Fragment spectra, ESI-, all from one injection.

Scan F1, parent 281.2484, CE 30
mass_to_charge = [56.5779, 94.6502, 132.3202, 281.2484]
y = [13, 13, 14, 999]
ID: Tentative composition C18H33O2-. This scan alone may not settle the call. RT 18.2 min.

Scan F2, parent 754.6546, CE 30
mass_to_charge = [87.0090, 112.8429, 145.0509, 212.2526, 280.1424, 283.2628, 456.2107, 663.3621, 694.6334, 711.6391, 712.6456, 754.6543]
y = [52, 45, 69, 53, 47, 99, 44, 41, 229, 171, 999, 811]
assignment = ["C3H3O3-", "", "C6H9O4-", "", "", "", "", "", "C43H84NO5- (loss of C2H4O2)", "", "C43H86NO6- (loss of C2H2O)", "C45H88NO7- precursor"]
ID: Tentative composition C45H88NO7-. Another ion of the same compound would help confirm this. RT 18.2 min.

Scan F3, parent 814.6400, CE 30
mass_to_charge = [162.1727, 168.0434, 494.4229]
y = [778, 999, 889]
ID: Tentative composition C46H88NO10-. This scan alone may not settle the call. RT 18.2 min.

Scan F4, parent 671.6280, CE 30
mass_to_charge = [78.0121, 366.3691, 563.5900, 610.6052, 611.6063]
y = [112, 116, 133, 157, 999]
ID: Likely inorganic or metal-containing ion. The spectrum may be mixed. RT 18.2 min.

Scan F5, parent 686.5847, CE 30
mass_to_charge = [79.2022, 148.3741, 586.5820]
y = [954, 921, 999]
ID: Composition C41H81ClNO4-; not identified further. Another ion of the same compound would help confirm this. Much of the strong signal is not assigned to this ion. RT 18.2 min.

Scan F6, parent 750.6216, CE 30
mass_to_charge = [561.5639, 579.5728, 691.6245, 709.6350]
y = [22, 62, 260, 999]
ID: Composition C43H85NNaO7-; not identified further. Another ion of the same compound would help confirm this. Much of the strong signal is not assigned to this ion. RT 18.2 min.

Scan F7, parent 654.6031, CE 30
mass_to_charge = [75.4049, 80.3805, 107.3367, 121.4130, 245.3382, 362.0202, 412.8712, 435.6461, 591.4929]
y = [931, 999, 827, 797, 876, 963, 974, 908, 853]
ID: Tentative composition C40H80NO5-. Much of the strong signal is not assigned to this ion. RT 18.2 min.

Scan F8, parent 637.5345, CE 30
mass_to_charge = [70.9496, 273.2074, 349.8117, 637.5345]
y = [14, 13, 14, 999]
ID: Tentative composition C46H69O-. This scan alone may not settle the call. RT 18.2 min.

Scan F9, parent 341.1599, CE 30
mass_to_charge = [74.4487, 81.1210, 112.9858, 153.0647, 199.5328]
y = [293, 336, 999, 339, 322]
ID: Tentative composition C17H25O7-. This scan alone may not settle the call. Much of the strong signal is not assigned to this ion. The spectrum may be mixed. RT 18.2 min.

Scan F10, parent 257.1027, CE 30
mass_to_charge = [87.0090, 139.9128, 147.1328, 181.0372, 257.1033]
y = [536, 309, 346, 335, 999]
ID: Tentative composition C12H17O6-. The spectrum may be mixed. RT 18.2 min.

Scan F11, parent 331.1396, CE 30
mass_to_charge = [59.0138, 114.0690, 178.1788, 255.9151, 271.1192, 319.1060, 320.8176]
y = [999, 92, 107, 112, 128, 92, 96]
assignment = ["C2H3O2-", "", "", "", "C13H19O6- (loss of C2H4O2)", "", ""]
ID: Tentative composition C15H23O8-. RT 18.2 min.

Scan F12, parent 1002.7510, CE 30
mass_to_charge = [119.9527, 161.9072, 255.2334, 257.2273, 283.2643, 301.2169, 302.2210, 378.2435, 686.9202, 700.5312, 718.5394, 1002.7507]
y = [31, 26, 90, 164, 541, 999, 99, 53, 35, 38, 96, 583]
assignment = ["", "", "C16H31O2-", "C19H29-", "C18H35O2-", "C20H29O2-", "", "C25H32NO2-", "", "", "C39H77NO8P-", "C59H105NO9P- precursor"]
ID: Ion C59H105NO9P-, likely [M-H]- of C59H106NO9P; structure open. Likely class: Glycerophospholipids. RT 18.2 min.
Ranked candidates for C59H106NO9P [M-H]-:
- CCC=CCC=CCC=CCC=CCC=CCCCC(=O)OC(COC(=O)CCCCCCCCCCCCCCCCC)COP(=O)(O)OCCNC(=O)CCCCCCCCCCCCCCC: 28%
- CCC=CCC=CCC=CCC=CCC=CCCCC(=O)OCC(COP(=O)(O)OCCNC(=O)CCCCCCCCCCCCCCC)OC(=O)CCCCCCCCCCCCCCCCC: 13%
- other: 59%

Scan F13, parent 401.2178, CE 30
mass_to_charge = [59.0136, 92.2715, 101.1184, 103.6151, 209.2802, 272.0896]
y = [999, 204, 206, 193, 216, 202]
assignment = ["C2H3O2-", "", "", "", "", "C12H16O7-•"]
ID: Tentative composition C20H33O8-. The spectrum may be mixed. RT 18.2 min.

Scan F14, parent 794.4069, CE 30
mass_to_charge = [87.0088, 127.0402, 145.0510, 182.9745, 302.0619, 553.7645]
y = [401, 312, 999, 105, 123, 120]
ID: No confident formula. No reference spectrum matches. RT 18.2 min.

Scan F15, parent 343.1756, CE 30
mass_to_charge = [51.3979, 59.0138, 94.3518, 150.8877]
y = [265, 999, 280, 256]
assignment = ["", "C2H3O2-", "", ""]
ID: Composition C17H27O7-; not identified further. This scan alone may not settle the call. The spectrum may be mixed. RT 18.2 min.

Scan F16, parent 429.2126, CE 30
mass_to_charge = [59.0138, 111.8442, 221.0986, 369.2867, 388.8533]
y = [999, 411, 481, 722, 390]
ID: Tentative composition C21H33O9-. This scan alone may not settle the call. Much of the strong signal is not assigned to this ion. The spectrum may be mixed. RT 18.2 min.

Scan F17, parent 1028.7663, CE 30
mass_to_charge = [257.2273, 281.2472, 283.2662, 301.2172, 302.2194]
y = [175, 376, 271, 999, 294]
assignment = ["C19H29-", "", "", "C20H29O2-", ""]
ID: Ion C61H107NO9P-, likely [M-H]- of C61H108NO9P; structure open. Likely class: Glycerophospholipids. RT 18.2 min.
Ranked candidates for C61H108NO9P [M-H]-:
- CCC=CCC=CCC=CCC=CCC=CCCCC(=O)OC(COC(=O)CCCCC=CCCCCCCCCCCC)COP(=O)(O)OCCNC(=O)CCCCCCCCCCCCCCCCC: 26%
- CCC=CCC=CCC=CCC=CCC=CCCCC(=O)OC(COC(=O)CCCCCCCC=CCCCCCCCC)COP(=O)(O)OCCNC(=O)CCCCCCCCCCCCCCCCC: 12%
- CCC=CCC=CCC=CCC=CCC=CCCCC(=O)OC(COC(=O)CCCCCCCCCC=CCCCCCC)COP(=O)(O)OCCNC(=O)CCCCCCCCCCCCCCCCC: 4%
- CCCCCC=CCC=CCC=CCC=CCCCC(=O)NCCOP(=O)(O)OCC(COC(=O)CCCCCCCC=CCCCCCCCC)OC(=O)CCCCCCCC=CCCCCCCCC: 3%
- other: 55%

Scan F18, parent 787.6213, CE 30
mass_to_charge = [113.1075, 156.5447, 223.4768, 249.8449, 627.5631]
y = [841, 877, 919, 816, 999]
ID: Tentative composition C46H88ClO7-. Another ion of the same compound would help confirm this. Much of the strong signal is not assigned to this ion. RT 18.2 min.

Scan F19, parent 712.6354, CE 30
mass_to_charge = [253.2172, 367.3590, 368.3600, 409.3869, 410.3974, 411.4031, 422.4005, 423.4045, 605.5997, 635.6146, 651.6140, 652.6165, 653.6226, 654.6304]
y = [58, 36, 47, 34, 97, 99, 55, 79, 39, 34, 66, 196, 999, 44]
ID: Neutral losses: C2H4O2 to 652.6165. Candidate ion formulas, none certain: C45H82N3O3- (55% of fragment height). If right, neutral C45H83N3O3, [M-H]-. Under C45H82N3O3-: fragment formulas: 654.6304 C43H80N3O-, 422.4005 C27H52NO2-, 253.2172 C16H29O2-. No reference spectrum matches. RT 18.3 min.

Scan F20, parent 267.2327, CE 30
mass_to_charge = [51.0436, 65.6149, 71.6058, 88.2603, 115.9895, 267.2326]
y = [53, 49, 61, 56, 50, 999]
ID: Tentative composition C17H31O2-. This scan alone may not settle the call. RT 18.3 min.

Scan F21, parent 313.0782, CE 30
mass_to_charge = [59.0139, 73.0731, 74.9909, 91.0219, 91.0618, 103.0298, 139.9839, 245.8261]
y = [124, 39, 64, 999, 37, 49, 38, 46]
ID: Candidate ion formulas, none certain: C11H21O6S2- (61% of fragment height); C14H18ClN2O2S- (70% of fragment height). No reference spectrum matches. The spectrum may be mixed. RT 18.3 min.

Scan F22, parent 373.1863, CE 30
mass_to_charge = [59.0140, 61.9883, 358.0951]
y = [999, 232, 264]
assignment = ["C2H3O2-", "", ""]
ID: Tentative composition C18H29O8-. RT 18.3 min.

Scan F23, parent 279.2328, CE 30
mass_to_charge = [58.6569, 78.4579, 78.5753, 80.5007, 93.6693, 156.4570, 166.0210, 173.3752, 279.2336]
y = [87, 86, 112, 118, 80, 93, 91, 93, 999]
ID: Composition C18H31O2-; not identified further. Possibly formed in the source. RT 18.3 min.

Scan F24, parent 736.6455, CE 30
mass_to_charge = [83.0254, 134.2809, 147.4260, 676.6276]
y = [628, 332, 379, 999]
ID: Tentative composition C45H86NO6-. Much of the strong signal is not assigned to this ion. RT 18.3 min.

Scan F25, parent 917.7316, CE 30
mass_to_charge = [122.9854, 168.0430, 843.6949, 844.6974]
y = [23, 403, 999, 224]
assignment = ["", "C4H11NO4P-", "C48H96N2O7P- (loss of C3H6O2)", ""]
ID: Tentatively the lipid SM 44:1;O3 (C49H99N2O7P, [M+CH3COO]-). RT 18.3 min.

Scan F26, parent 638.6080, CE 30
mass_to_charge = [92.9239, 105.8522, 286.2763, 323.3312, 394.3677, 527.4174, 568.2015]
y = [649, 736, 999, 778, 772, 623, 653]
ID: Tentative composition C40H80NO4-. RT 18.3 min.

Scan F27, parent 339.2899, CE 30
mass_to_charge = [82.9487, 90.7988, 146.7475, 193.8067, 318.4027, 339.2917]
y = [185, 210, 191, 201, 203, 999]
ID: Tentative composition C21H39O3-. This scan alone may not settle the call. The spectrum may be mixed. RT 18.3 min.

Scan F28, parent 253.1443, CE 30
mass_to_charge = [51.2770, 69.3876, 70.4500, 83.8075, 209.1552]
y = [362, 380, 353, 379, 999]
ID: Composition C14H21O4-; not identified further. This scan alone may not settle the call. The spectrum may be mixed. RT 18.3 min.

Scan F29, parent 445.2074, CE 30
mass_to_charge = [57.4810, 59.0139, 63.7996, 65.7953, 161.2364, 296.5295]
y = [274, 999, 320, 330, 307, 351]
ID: Tentative composition C21H33O10-. Another ion of the same compound would help confirm this. Much of the strong signal is not assigned to this ion. The spectrum may be mixed. RT 18.3 min.

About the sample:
Organism: Caenorhabditis elegans
MS platform: Thermo Orbitrap ID-X Tribrid
Method: negative mode lipidomics, C18
Genotype: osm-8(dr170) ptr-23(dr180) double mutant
Time: day 1 adult
Medium: NGM plates with OP50, 51 mM NaCl
Material: whole worms (day 1 adults)
Sample: sample source: C.Elegans tissue
Title: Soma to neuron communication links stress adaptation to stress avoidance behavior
